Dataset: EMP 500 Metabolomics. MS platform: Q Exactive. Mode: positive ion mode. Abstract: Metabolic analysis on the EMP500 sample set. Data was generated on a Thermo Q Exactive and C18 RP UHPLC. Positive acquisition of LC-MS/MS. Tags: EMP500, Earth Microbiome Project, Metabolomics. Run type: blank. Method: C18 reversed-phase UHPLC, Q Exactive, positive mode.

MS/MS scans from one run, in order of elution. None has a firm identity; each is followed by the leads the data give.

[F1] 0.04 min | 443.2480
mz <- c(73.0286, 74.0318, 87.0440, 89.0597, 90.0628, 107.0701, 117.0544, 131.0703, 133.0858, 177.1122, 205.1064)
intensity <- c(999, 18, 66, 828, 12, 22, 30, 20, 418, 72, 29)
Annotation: Likely formula C19H38O11 ([M+H]+, ion C19H39O11+). Confidence 0.76.
Structure candidates for C19H38O11 [M+H]+, most likely first: O=COCCOCCOCCOCCOCCOCCOCCOCCOCCO (in silico): 0.17; O=C(O)CCOCCOCCOCCOCCOCCOCCOCCOCCO: 0.05; none of these: 0.78
Assigned peaks: 73.0286: C3H5O2+; 87.0440: C4H7O2+; 89.0597: C4H9O2+; 177.1122: C8H17O4+

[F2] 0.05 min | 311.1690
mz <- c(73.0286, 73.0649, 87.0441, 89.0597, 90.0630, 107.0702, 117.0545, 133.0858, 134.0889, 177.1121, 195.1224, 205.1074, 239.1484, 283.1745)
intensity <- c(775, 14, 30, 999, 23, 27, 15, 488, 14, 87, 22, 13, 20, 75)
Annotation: [M+H]+ of C13H26O8, probably O=COCCOCCOCCOCCOCCOCCO. Confidence 0.71.
Structure candidates for C13H26O8 [M+H]+, most likely first: O=COCCOCCOCCOCCOCCOCCO: 0.71; O=C(O)CCOCCOCCOCCOCCOCCO: 0.03; none of these: 0.26
Assigned peaks: 73.0286: C3H5O2+; 89.0597: C4H9O2+ (piece *CCOCCO); 177.1121: C8H17O4+ (piece *CCOCCOCCOCCO); 283.1745: C12H27O7+ loss of CO

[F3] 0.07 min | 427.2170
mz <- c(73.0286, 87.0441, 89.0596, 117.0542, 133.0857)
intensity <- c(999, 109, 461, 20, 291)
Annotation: Candidate ion formulas, none certain: C18H35O11+ (100% of fragment height). If right, neutral C18H34O11, [M+H]+. Assuming C18H35O11+: fragments: 89.0596 C4H9O2+, 87.0441 C4H7O2+, 73.0286 C3H5O2+.

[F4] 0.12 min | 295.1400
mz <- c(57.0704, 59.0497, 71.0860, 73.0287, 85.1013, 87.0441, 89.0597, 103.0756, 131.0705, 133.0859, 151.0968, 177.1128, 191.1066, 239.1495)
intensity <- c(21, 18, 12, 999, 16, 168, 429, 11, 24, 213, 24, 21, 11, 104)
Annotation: Small ions: 89.0597 C4H9O2+, 87.0441 C4H7O2+, 73.0287 C3H5O2+. Candidate ion formulas, none certain: C13H19N4O4+ (100% of fragment height).

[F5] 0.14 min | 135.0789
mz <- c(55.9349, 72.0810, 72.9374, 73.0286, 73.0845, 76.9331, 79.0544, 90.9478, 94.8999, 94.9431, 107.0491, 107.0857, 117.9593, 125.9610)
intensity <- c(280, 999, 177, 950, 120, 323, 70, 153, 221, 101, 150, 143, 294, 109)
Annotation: Neutral losses: C2H4 to 107.0491. Small ions: 107.0857 C8H11+, 107.0491 C7H7O+, 79.0544 C6H7+.

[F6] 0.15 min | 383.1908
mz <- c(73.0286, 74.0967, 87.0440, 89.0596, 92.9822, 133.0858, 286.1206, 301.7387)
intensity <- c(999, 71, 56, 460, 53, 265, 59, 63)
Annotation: Tentative composition C16H31O10+. Confidence 0.62.
Structure candidates for C16H30O10 [M+H]+, most likely first: O=C(O)CCOCCOCCOCCOCCOCCOCCC(=O)O: 0.11; O=COCCOCCOCCOCCOCCOCCOCCOC=O (in silico): 0.05; none of these: 0.84
Assigned peaks: 73.0286: C3H5O2+; 87.0440: C4H7O2+; 89.0596: C4H9O2+; 92.9822: CHO5+

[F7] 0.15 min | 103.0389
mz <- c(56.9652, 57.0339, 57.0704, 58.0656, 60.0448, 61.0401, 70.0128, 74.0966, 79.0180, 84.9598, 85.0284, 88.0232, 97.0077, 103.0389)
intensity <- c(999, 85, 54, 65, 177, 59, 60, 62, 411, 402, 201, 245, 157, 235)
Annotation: Tentative composition C4H7O3+. Some main peaks are unassigned, so the spectrum may be mixed.

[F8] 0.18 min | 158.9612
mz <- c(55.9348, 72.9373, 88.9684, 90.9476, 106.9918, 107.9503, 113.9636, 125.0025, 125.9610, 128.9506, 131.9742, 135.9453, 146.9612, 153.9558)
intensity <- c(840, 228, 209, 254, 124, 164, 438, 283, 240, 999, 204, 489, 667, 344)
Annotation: Reads as inorganic or metal-containing ion. Confidence 0.80.

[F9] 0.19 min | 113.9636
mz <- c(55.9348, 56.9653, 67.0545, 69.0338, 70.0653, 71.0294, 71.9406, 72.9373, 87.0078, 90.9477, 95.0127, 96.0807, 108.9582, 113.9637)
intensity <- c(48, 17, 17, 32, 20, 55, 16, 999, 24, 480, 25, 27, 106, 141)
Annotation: Likely iron adduct ion: FeC2H4NO+. Confidence 0.97.

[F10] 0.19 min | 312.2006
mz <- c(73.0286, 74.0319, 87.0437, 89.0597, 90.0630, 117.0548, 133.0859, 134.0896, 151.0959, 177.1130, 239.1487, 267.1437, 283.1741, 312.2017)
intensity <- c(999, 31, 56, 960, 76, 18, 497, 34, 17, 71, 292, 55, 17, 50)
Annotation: Tentative composition C13H30NO7+. The call may need more than this one scan. Confidence 0.64.
Structure candidates for C13H26O7 [M+NH4]+, most likely first: CCOC(=O)CCOCCOCCOCCOCCO: 0.07; CC(=O)COCCOCCOCCOCCOCCO: 0.07; CCC(=O)OCCOCCOCCOCCOCCO (in silico): 0.05; OCCOCCOCCOCCOCCOCC1CO1: 0.04; none of these: 0.77
Assigned peaks: 73.0286: C3H5O2+; 87.0437: C4H7O2+; 89.0597: C4H9O2+; 177.1130: C8H17O4+ loss of C5H13NO3; 239.1487: C10H23O6+ loss of C3H7NO; 267.1437: C11H23O7+ loss of C2H7N; 312.2017: C13H30NO7+ (precursor)

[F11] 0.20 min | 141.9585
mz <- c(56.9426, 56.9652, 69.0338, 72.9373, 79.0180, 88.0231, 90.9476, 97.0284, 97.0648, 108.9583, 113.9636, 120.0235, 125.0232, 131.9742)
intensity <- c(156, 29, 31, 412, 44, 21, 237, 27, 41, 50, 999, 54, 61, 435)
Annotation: Reads as inorganic or metal-containing ion. Confidence 0.80.

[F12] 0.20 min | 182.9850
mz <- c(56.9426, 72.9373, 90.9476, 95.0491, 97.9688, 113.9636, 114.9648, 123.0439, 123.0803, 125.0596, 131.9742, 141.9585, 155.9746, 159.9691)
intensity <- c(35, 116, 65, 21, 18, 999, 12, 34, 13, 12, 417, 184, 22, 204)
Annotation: Reads as inorganic or metal-containing ion. Confidence 0.80.

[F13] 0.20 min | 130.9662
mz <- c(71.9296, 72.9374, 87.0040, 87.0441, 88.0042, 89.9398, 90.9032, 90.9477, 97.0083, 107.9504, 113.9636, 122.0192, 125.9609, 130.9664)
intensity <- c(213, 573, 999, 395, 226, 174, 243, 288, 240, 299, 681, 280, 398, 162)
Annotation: Likely iron adduct ion: FeC2H5NO2+. Confidence 0.97.

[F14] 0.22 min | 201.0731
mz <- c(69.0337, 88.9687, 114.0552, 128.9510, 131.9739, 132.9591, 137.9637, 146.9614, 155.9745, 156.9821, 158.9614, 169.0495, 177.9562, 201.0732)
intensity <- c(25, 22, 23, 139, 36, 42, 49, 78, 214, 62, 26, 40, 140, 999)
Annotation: Reads as inorganic or metal-containing ion. Confidence 0.80.

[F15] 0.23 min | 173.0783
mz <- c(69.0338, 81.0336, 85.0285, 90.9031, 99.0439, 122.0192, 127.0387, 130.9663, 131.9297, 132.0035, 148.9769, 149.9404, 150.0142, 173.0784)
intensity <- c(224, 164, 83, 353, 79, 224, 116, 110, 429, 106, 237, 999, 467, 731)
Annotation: Tentative composition C6H14NaO4+. Some main peaks are unassigned, so the spectrum may be mixed.

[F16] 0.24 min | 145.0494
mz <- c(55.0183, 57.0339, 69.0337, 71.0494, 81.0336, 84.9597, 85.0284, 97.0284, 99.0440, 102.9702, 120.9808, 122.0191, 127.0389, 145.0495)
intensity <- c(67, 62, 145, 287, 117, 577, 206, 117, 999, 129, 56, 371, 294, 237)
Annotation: Tentative composition C6H9O4+. Confidence 0.88.
Assigned peaks: 55.0183: C3H3O+ loss of C3H6O3; 57.0339: C3H5O+ loss of C3H4O3; 69.0337: C4H5O+ loss of C2H4O3; 71.0494: C4H7O+ loss of C2H2O3; 81.0336: C5H5O+ loss of CH2O2 + H2O; 85.0284: C4H5O2+ loss of C2H4O2; 97.0284: C5H5O2+ loss of CH4O2; 99.0440: C5H7O2+ loss of CH2O2; 127.0389: C6H7O3+ loss of H2O; 145.0495: C6H9O4+ (precursor)

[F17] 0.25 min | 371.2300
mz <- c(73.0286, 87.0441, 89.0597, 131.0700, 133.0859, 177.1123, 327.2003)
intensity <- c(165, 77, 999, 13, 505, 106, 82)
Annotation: Small ions: 89.0597 C4H9O2+, 87.0441 C4H7O2+, 73.0286 C3H5O2+.

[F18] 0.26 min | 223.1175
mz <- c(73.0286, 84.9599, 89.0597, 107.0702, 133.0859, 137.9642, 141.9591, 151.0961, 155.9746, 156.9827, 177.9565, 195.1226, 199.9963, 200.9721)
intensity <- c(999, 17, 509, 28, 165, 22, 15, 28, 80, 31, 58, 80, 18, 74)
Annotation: [M+H]+ of C9H18O6; a weak lead is 2-[2-[2-(2-hydroxyethoxy)ethoxy]ethoxy]ethyl formate, O=COCCOCCOCCOCCO or something close to it. Confidence 0.52.
Structure candidates for C9H18O6 [M+H]+, most likely first: 2-[2-[2-(2-hydroxyethoxy)ethoxy]ethoxy]ethyl formate, O=COCCOCCOCCOCCO: 0.44; none of these: 0.56
Assigned peaks: 73.0286: C3H5O2+ loss of C6H14O4; 89.0597: C4H9O2+ loss of C5H10O4; 195.1226: C8H19O5+ loss of CO

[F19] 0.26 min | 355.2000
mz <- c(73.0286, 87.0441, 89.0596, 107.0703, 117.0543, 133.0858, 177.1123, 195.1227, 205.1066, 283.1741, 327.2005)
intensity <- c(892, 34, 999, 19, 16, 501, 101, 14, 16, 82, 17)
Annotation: Small ions: 89.0596 C4H9O2+, 73.0286 C3H5O2+. Candidate ion formulas, none certain: C17H33NaO4P+ (84% of fragment height).

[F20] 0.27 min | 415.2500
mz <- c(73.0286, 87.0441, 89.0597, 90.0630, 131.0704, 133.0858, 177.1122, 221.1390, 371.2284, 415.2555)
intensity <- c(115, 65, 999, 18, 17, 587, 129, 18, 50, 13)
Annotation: Candidate ion formulas, none certain: C22H39O5S+ (89% of fragment height). If right, neutral C22H38O5S, [M+H]+. Assuming C22H39O5S+: assigned ions: 87.0441 C4H7O2+, 73.0286 C3H5O2+.

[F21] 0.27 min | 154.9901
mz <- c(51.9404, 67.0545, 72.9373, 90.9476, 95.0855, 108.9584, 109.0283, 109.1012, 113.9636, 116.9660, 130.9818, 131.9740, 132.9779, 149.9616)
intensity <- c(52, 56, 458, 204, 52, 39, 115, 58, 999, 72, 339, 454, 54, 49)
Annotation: Reads as inorganic or metal-containing ion. Confidence 0.80.

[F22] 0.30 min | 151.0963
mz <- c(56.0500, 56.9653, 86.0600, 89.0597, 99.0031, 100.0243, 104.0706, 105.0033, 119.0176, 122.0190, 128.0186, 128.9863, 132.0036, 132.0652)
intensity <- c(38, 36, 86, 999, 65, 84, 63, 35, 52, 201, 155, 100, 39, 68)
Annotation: [M+H]+ of C6H14O4; a weak lead is Triethylene glycol, OCCOCCOCCO or something close to it. Confidence 0.51.
Structure candidates for C6H14O4 [M+H]+, most likely first: Triethylene glycol, OCCOCCOCCO: 0.47; none of these: 0.53
Assigned peaks: 89.0597: C4H9O2+ loss of C2H6O2

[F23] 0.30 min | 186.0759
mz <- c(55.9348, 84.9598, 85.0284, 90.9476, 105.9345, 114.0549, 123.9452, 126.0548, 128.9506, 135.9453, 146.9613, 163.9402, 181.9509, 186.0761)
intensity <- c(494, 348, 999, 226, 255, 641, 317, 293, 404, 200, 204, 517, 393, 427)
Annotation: Composition C8H12NO4+; not identified further. A better scan would help confirm this. Some main peaks are unassigned, so the spectrum may be mixed.

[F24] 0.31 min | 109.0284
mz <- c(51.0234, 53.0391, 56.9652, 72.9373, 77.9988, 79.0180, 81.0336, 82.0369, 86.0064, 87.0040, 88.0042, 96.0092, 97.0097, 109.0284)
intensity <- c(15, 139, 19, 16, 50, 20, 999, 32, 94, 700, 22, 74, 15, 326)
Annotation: Composition C6H5O2+; not identified further. Confidence 0.96.
Structure candidates, most likely first: 5-Hydroxymethyl-2-furancarboxaldehyde, O=Cc1ccc(CO)o1 as [M+H-H2O]+: 0.30; 1,4-benzoquinone, O=C1C=CC(=O)C=C1 as [M+H]+: 0.10; 1,2-Benzoquinone, O=C1C=CC=CC1=O as [M+H]+: 0.06; none of these: 0.54
Assigned peaks: 53.0391: C4H5+ loss of C2O2; 81.0336: C5H5O+ loss of CO; 109.0284: C6H5O2+ (precursor)

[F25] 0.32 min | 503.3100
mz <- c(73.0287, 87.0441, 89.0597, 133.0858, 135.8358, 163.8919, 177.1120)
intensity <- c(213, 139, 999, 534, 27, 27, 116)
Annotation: Small ions: 89.0597 C4H9O2+, 87.0441 C4H7O2+, 73.0287 C3H5O2+.

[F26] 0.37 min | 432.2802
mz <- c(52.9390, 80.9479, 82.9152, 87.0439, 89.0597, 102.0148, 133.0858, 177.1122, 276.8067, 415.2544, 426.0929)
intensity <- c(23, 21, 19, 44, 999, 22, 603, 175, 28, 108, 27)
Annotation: [M+NH4]+ of C18H38O10, probably Nonaethylene glycol, OCCOCCOCCOCCOCCOCCOCCOCCOCCO. Confidence 0.87.
Structure candidates for C18H38O10 [M+NH4]+, most likely first: Nonaethylene glycol, OCCOCCOCCOCCOCCOCCOCCOCCOCCO: 0.87; none of these: 0.13
Assigned peaks: 87.0439: C4H7O2+; 89.0597: C4H9O2+ (piece *CCOCCO); 177.1122: C8H17O4+ (piece *CCOCCOCCOCCO); 415.2544: C18H39O10+ loss of NH3

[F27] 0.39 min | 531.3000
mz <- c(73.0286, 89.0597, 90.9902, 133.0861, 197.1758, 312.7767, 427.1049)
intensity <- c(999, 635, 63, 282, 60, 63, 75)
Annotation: Tentative composition C23H47O13+. Confidence 0.70.
Structure candidates for C23H46O13 [M+H]+, most likely first: O=C(O)CCOCCOCCOCCOCCOCCOCCOCCOCCOCCOCCO: 0.11; O=COCCOCCOCCOCCOCCOCCOCCOCCOCCOCCOCCO (in silico): 0.07; COC(=O)COCCOCCOCCOCCOCCOCCOCCOCCOCCOCCO: 0.06; none of these: 0.76
Assigned peaks: 73.0286: C3H5O2+; 89.0597: C4H9O2+

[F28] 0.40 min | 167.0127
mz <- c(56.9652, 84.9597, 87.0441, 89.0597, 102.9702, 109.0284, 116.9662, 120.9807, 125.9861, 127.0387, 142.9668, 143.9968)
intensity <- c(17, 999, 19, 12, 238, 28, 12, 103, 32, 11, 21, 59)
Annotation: Reads as inorganic or metal-containing ion. Confidence 0.80.

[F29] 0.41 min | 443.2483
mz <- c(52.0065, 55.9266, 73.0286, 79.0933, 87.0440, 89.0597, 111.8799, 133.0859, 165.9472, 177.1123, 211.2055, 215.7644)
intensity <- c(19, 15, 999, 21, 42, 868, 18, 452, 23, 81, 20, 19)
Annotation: Likely formula C19H38O11 ([M+H]+, ion C19H39O11+). Confidence 0.76.
Structure candidates for C19H38O11 [M+H]+, most likely first: O=COCCOCCOCCOCCOCCOCCOCCOCCOCCO (in silico): 0.17; O=C(O)CCOCCOCCOCCOCCOCCOCCOCCOCCO: 0.05; none of these: 0.78
Assigned peaks: 73.0286: C3H5O2+; 87.0440: C4H7O2+; 89.0597: C4H9O2+; 177.1123: C8H17O4+
